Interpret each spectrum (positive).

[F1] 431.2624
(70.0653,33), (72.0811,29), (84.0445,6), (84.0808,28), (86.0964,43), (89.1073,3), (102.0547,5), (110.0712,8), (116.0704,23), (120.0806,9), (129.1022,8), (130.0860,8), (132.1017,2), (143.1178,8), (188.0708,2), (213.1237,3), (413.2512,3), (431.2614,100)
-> Fragments with one fitting formula: 120.0806 C8H10N+, 116.0704 C5H10NO2+, 102.0547 C4H8NO2+, 89.1073 C4H13N2+, 86.0964 C5H12N+, 84.0808 C5H10N+, 84.0445 C4H6NO+, 72.0811 C4H10N+, 70.0653 C4H8N+. Commonly read as 120.0806 (phenylalanine immonium), 86.0964 (leucine or isoleucine immonium), 84.0808 (lysine or pipecolate immonium), though other structures fit. Retention time: 146 s.

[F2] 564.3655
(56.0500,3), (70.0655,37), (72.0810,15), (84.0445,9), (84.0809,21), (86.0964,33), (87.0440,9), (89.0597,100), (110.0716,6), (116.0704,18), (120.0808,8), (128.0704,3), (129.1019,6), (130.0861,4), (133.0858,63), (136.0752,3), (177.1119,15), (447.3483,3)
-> Formula candidates: C28H55NO8P+, score 0.42. Fragments with one fitting formula: 120.0808 C8H10N+, 116.0704 C5H10NO2+, 89.0597 C4H9O2+, 87.0440 C4H7O2+, 86.0964 C5H12N+, 84.0809 C5H10N+, 84.0445 C4H6NO+, 72.0810 C4H10N+, 70.0655 C4H8N+. Commonly read as 89.0597 (polyethylene glycol unit), 86.0964 (leucine or isoleucine immonium), 84.0809 (lysine or pipecolate immonium), though other structures fit. Retention time: 149 s.

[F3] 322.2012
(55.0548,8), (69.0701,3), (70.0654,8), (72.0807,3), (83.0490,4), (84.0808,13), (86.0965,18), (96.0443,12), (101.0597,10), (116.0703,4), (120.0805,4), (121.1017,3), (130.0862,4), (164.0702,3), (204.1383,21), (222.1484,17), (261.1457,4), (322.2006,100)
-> Formula candidates: C18H28NO4+, score 0.83. Assuming C18H28NO4+: peaks explained: 222.1484 C13H20NO2+, 204.1383 C13H18NO+, 164.0702 C9H10NO2+, 130.0862 C6H12NO2+, 121.1017 C9H13+, 120.0805 C8H10N+, 116.0703 C5H10NO2+, 101.0597 C5H9O2+, 96.0443 C5H6NO+, 86.0965 C5H12N+, 84.0808 C5H10N+, 83.0490 C5H7O+, 72.0807 C4H10N+, 70.0654 C4H8N+, 69.0701 C5H9+, 55.0548 C4H7+. Retention time: 147 s.

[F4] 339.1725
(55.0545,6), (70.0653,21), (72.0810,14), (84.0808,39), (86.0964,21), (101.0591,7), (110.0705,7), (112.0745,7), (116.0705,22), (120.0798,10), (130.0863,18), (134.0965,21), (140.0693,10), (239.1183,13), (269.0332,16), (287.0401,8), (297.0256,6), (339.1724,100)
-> Formula candidates: C17H27N2O3S+, score 0.18. Fragments with one fitting formula: 134.0965 C9H12N+, 130.0863 C6H12NO2+, 120.0798 C8H10N+, 116.0705 C5H10NO2+, 110.0705 C5H8N3+, 86.0964 C5H12N+, 84.0808 C5H10N+, 72.0810 C4H10N+, 70.0653 C4H8N+, 55.0545 C4H7+. Commonly read as 120.0798 (phenylalanine immonium), 110.0705 (histidine immonium), 86.0964 (leucine or isoleucine immonium), though other structures fit. Retention time: 144 s.

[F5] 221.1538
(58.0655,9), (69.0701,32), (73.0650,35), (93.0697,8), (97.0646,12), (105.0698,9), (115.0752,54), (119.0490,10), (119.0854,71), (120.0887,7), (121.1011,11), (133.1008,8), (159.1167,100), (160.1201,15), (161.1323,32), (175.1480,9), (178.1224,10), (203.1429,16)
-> Likely formula C14H20O2 ([M+H]+, ion C14H21O2+). (p = 0.90). Retention time: 148 s.
Annotated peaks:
  203.1429 = C14H19O+
  175.1480 = C13H19+
  161.1323 = C12H17+
  159.1167 = C12H15+
  133.1008 = C10H13+
  121.1011 = C9H13+
  119.0854 = C9H11+
  119.0490 = C8H7O+
  115.0752 = C6H11O2+
  105.0698 = C8H9+
  97.0646 = C6H9O+
  93.0697 = C7H9+
  73.0650 = C4H9O+
  69.0701 = C5H9+

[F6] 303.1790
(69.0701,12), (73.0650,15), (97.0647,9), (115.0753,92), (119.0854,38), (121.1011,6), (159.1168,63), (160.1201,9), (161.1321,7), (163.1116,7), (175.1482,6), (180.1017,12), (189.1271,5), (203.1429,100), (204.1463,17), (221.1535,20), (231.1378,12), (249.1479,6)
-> Likely formula C15H26O6 ([M+H]+, ion C15H27O6+). (p = 0.75). Retention time: 148 s.
Annotated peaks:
  249.1479 = C15H21O3+
  231.1378 = C15H19O2+
  221.1535 = C14H21O2+
  203.1429 = C14H19O+
  189.1271 = C13H17O+
  175.1482 = C13H19+
  163.1116 = C11H15O+
  161.1321 = C12H17+
  159.1168 = C12H15+
  121.1011 = C9H13+
  119.0854 = C9H11+
  115.0753 = C6H11O2+
  97.0647 = C6H9O+
  73.0650 = C4H9O+
  69.0701 = C5H9+

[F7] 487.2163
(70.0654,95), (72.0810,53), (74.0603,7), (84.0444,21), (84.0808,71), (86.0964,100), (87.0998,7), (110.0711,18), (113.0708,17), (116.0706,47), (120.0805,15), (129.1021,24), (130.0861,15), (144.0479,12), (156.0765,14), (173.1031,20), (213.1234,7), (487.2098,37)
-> Fragments with one fitting formula: 120.0805 C8H10N+, 116.0706 C5H10NO2+, 113.0708 C5H9N2O+, 86.0964 C5H12N+, 84.0808 C5H10N+, 84.0444 C4H6NO+, 74.0603 C3H8NO+, 72.0810 C4H10N+, 70.0654 C4H8N+. Commonly read as 86.0964 (leucine or isoleucine immonium), 84.0808 (lysine or pipecolate immonium), 84.0444 (glutamate or glutamine fragment), though other structures fit. Retention time: 146 s.

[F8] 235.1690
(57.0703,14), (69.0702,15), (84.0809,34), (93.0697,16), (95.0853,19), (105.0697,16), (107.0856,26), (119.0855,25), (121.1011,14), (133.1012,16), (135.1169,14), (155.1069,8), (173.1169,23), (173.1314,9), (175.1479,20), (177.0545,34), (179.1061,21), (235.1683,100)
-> Mass differences fit C4H8 to 179.1061, C2H4O2 to 175.1479. Fragments with one fitting formula: 155.1069 C9H15O2+, 135.1169 C10H15+, 133.1012 C10H13+, 121.1011 C9H13+, 119.0855 C9H11+, 107.0856 C8H11+, 105.0697 C8H9+, 95.0853 C7H11+, 93.0697 C7H9+, 84.0809 C5H10N+, 69.0702 C5H9+, 57.0703 C4H9+. Commonly read as 84.0809 (lysine or pipecolate immonium), though other structures fit. Retention time: 152 s.

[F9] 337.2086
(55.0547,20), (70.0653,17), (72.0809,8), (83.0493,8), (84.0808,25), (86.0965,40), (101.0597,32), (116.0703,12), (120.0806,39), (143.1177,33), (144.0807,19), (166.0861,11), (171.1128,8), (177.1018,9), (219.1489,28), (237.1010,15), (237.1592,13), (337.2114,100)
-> Fragments with one fitting formula: 120.0806 C8H10N+, 116.0703 C5H10NO2+, 86.0965 C5H12N+, 84.0808 C5H10N+, 83.0493 C5H7O+, 72.0809 C4H10N+, 70.0653 C4H8N+, 55.0547 C4H7+. Commonly read as 120.0806 (phenylalanine immonium), 86.0965 (leucine or isoleucine immonium), 84.0808 (lysine or pipecolate immonium), though other structures fit. Retention time: 151 s.

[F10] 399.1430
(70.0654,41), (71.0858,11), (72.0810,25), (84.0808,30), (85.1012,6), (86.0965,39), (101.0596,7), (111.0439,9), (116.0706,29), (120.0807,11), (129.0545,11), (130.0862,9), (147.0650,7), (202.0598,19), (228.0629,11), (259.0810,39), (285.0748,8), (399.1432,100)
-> Fragments with one fitting formula: 120.0807 C8H10N+, 116.0706 C5H10NO2+, 86.0965 C5H12N+, 85.1012 C6H13+, 84.0808 C5H10N+, 72.0810 C4H10N+, 71.0858 C5H11+, 70.0654 C4H8N+. Commonly read as 120.0807 (phenylalanine immonium), 86.0965 (leucine or isoleucine immonium), 84.0808 (lysine or pipecolate immonium), though other structures fit. Retention time: 150 s.

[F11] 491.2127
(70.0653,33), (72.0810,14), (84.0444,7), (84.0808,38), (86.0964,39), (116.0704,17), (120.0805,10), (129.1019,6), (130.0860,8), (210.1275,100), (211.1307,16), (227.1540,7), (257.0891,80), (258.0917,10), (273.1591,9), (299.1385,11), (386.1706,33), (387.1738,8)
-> Fragments with one fitting formula: 120.0805 C8H10N+, 116.0704 C5H10NO2+, 86.0964 C5H12N+, 84.0808 C5H10N+, 84.0444 C4H6NO+, 72.0810 C4H10N+, 70.0653 C4H8N+. Commonly read as 86.0964 (leucine or isoleucine immonium), 84.0808 (lysine or pipecolate immonium), 70.0653 (proline immonium), though other structures fit. Retention time: 143 s.

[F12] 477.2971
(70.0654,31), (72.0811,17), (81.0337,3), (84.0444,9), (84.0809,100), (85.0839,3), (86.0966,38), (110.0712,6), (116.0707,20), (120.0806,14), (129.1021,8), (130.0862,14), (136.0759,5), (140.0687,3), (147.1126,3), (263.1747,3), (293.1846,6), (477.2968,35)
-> Formula candidates: C26H41N2O6+, score 0.52. If right, neutral C26H40N2O6, [M+H]+. Assuming C26H41N2O6+: fragments: 293.1846 C16H25N2O3+, 136.0759 C8H10NO+, 130.0862 C6H12NO2+, 129.1021 C6H13N2O+, 120.0806 C8H10N+, 116.0707 C5H10NO2+, 86.0966 C5H12N+, 84.0809 C5H10N+, 84.0444 C4H6NO+, 72.0811 C4H10N+, 70.0654 C4H8N+. Retention time: 145 s.

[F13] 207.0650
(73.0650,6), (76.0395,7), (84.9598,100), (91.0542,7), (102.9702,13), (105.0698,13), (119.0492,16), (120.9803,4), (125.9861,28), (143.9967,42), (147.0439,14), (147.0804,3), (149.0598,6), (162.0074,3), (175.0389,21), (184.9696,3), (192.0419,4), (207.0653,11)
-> Probably not a sample metabolite as such: calcium adduct ion, CaC5H15N2O4+. (p = 0.87). Retention time: 147 s.

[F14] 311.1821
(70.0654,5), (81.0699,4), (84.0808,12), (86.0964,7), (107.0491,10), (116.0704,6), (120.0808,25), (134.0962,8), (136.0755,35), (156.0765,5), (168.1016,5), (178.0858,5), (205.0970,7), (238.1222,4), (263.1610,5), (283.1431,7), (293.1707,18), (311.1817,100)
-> Mass differences fit H2O to 293.1707. Fragments with one fitting formula: 134.0962 C9H12N+, 116.0704 C5H10NO2+, 86.0964 C5H12N+, 84.0808 C5H10N+, 81.0699 C6H9+, 70.0654 C4H8N+. Commonly read as 86.0964 (leucine or isoleucine immonium), 84.0808 (lysine or pipecolate immonium), though other structures fit. Retention time: 152 s.

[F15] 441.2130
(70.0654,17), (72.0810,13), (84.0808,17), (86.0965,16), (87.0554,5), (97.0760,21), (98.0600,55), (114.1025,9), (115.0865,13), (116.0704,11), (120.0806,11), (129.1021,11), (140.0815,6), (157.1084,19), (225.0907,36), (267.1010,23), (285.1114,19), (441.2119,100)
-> Likely formula C23H28N4O5 ([M+H]+, ion C23H29N4O5+). (p = 0.76). Retention time: 152 s.
Annotated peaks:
  441.2119 = C23H29N4O5+ precursor
  285.1114 = C17H17O4+
  267.1010 = C17H15O3+
  225.0907 = C15H13O2+
  157.1084 = C6H13N4O+
  140.0815 = C6H10N3O+
  129.1021 = C6H13N2O+
  120.0806 = C8H10N+
  116.0704 = C5H10NO2+
  115.0865 = C5H11N2O+
  114.1025 = C5H12N3+
  98.0600 = C5H8NO+
  97.0760 = C5H9N2+
  87.0554 = C3H7N2O+
  86.0965 = C5H12N+
  84.0808 = C5H10N+
  72.0810 = C4H10N+
  70.0654 = C4H8N+
Candidates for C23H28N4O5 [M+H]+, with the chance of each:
  0.13 N=C(N)NCCCCNC(=O)C1c2cc(CCC(=O)O)ccc2OC1c1ccc(O)cc1 (in silico)
  0.03 N=C(N)NCCCCNC(=O)C1C(c2ccc(O)cc2)C(C(=O)O)C1c1ccc(O)cc1 (in silico)
  0.84 something else

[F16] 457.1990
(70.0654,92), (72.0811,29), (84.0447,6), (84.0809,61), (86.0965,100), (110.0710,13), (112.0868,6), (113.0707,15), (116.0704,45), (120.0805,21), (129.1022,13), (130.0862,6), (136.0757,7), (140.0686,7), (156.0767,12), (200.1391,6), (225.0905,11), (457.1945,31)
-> Tentative composition C24H29N2O7+. A better scan would help confirm this. (p = 0.63). Retention time: 149 s.
Annotated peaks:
  457.1945 = C24H29N2O7+ precursor
  225.0905 = C15H13O2+
  136.0757 = C8H10NO+
  130.0862 = C6H12NO2+
  129.1022 = C6H13N2O+
  120.0805 = C8H10N+
  116.0704 = C5H10NO2+
  113.0707 = C5H9N2O+
  86.0965 = C5H12N+
  84.0809 = C5H10N+
  84.0447 = C4H6NO+
  72.0811 = C4H10N+
  70.0654 = C4H8N+

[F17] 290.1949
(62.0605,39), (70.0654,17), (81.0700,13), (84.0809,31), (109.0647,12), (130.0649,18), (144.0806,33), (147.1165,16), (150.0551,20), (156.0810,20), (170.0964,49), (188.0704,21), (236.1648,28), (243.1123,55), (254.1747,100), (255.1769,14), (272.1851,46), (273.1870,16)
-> Likely formula C14H27NO5 ([M+H]+, ion C14H28NO5+). A better scan would help confirm this. (p = 0.84). Retention time: 151 s.
Annotated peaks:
  272.1851 = C14H26NO4+
  254.1747 = C14H24NO3+
  236.1648 = C14H22NO2+
  156.0810 = C11H10N+
  150.0551 = C8H8NO2+
  147.1165 = C11H15+
  144.0806 = C10H10N+
  130.0649 = C9H8N+
  109.0647 = C7H9O+
  84.0809 = C5H10N+
  81.0700 = C6H9+
  70.0654 = C4H8N+
  62.0605 = C2H8NO+

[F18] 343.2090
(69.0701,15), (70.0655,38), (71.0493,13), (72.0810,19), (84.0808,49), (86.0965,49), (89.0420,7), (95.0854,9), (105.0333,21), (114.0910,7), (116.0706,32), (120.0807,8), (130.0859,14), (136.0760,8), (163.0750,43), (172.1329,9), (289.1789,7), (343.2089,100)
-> Mass differences fit 3 H2O to 289.1789. Fragments with one fitting formula: 136.0760 C8H10NO+, 120.0807 C8H10N+, 116.0706 C5H10NO2+, 95.0854 C7H11+, 86.0965 C5H12N+, 84.0808 C5H10N+, 72.0810 C4H10N+, 71.0493 C4H7O+, 70.0655 C4H8N+, 69.0701 C5H9+. Commonly read as 136.0760 (tyrosine immonium), 120.0807 (phenylalanine immonium), 86.0965 (leucine or isoleucine immonium), though other structures fit. Retention time: 152 s.

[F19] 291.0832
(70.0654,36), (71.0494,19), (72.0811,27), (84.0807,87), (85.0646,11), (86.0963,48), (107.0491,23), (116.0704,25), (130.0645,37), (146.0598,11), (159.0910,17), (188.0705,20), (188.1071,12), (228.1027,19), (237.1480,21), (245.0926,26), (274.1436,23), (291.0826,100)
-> Fragments with one fitting formula: 159.0910 C10H11N2+, 130.0645 C9H8N+, 116.0704 C5H10NO2+, 86.0963 C5H12N+, 84.0807 C5H10N+, 72.0811 C4H10N+, 71.0494 C4H7O+, 70.0654 C4H8N+. Commonly read as 159.0910 (tryptophan immonium), 130.0645 (indole methylene), 84.0807 (lysine or pipecolate immonium), though other structures fit. Retention time: 143 s.

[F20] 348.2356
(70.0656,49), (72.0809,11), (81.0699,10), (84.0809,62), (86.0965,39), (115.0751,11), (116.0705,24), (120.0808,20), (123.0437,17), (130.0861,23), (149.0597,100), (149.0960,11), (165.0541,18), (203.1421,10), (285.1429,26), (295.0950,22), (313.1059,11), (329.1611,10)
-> Formula candidates: C17H34NO6+, score 0.23. Fragments with one fitting formula: 120.0808 C8H10N+, 116.0705 C5H10NO2+, 86.0965 C5H12N+, 84.0809 C5H10N+, 81.0699 C6H9+, 72.0809 C4H10N+, 70.0656 C4H8N+. Commonly read as 120.0808 (phenylalanine immonium), 86.0965 (leucine or isoleucine immonium), 84.0809 (lysine or pipecolate immonium), though other structures fit. Retention time: 151 s.

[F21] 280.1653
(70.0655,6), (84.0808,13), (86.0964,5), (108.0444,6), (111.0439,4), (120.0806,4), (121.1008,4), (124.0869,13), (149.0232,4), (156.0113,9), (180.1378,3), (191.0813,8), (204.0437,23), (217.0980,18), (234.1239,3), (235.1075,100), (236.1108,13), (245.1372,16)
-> Tentative composition C14H22N3O3+. (p = 0.66). Retention time: 145 s.
Annotated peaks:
  235.1075 = C12H15N2O3+
  217.0980 = C12H13N2O2+
  191.0813 = C10H11N2O2+
  149.0232 = C8H5O3+
  124.0869 = C6H10N3+
  121.1008 = C9H13+
  120.0806 = C8H10N+
  108.0444 = C6H6NO+
  86.0964 = C5H12N+
  84.0808 = C5H10N+
  70.0655 = C4H8N+

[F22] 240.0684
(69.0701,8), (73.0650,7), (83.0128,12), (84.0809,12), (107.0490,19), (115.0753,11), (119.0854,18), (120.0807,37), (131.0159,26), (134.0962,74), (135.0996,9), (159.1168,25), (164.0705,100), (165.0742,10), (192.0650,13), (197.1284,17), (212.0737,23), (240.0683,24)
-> Tentative composition C11H14NO3S+. (p = 0.69). Retention time: 151 s.
Annotated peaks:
  240.0683 = C11H14NO3S+ precursor
  212.0737 = C10H14NO2S+
  192.0650 = C10H10NO3+
  164.0705 = C9H10NO2+
  134.0962 = C9H12N+
  131.0159 = C5H7O2S+
  120.0807 = C8H10N+
  119.0854 = C9H11+
  115.0753 = C6H11O2+
  107.0490 = C7H7O+
  84.0809 = C5H10N+
  83.0128 = C4H3O2+
  73.0650 = C4H9O+
  69.0701 = C5H9+

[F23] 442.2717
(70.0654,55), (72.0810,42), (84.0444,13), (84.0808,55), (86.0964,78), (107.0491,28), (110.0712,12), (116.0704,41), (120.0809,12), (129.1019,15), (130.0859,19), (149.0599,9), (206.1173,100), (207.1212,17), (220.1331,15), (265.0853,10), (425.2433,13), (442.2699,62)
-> Likely formula C25H35N3O4 ([M+H]+, ion C25H36N3O4+). (p = 0.81). Retention time: 143 s.
Annotated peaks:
  442.2699 = C25H36N3O4+ precursor
  425.2433 = C25H33N2O4+
  220.1331 = C13H18NO2+
  206.1173 = C12H16NO2+
  149.0599 = C9H9O2+
  130.0859 = C6H12NO2+
  129.1019 = C6H13N2O+
  120.0809 = C8H10N+
  116.0704 = C5H10NO2+
  110.0712 = C5H8N3+
  107.0491 = C7H7O+
  86.0964 = C5H12N+
  84.0808 = C5H10N+
  84.0444 = C4H6NO+
  72.0810 = C4H10N+
  70.0654 = C4H8N+
Candidates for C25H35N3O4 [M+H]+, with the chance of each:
  0.09 NCCCCN(CCCNC(=O)CCc1ccc(O)cc1)C(=O)CCc1ccc(O)cc1 (in silico)
  0.05 O=C(CCc1ccc(O)cc1)NCCCCNCCCNC(=O)CCc1ccc(O)cc1 (in silico)
  0.86 something else

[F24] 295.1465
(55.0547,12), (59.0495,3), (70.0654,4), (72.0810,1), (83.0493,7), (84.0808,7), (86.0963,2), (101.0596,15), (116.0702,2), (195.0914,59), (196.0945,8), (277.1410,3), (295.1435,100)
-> Formula candidates: C15H23N2O2S+, score 0.44. Fragments with one fitting formula: 84.0808 C5H10N+, 83.0493 C5H7O+, 70.0654 C4H8N+, 59.0495 C3H7O+, 55.0547 C4H7+. Retention time: 148 s.

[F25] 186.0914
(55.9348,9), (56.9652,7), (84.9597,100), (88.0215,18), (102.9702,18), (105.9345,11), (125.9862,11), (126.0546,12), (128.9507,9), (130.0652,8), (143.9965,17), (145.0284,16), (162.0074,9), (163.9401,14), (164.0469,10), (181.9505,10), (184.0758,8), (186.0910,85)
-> Tentative composition C12H12NO+. Possibly formed in the source. Some main peaks are unassigned, so the spectrum may be mixed. Retention time: 146 s.

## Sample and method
Species: Mus musculus
Instrument: Q Exactive
Sample: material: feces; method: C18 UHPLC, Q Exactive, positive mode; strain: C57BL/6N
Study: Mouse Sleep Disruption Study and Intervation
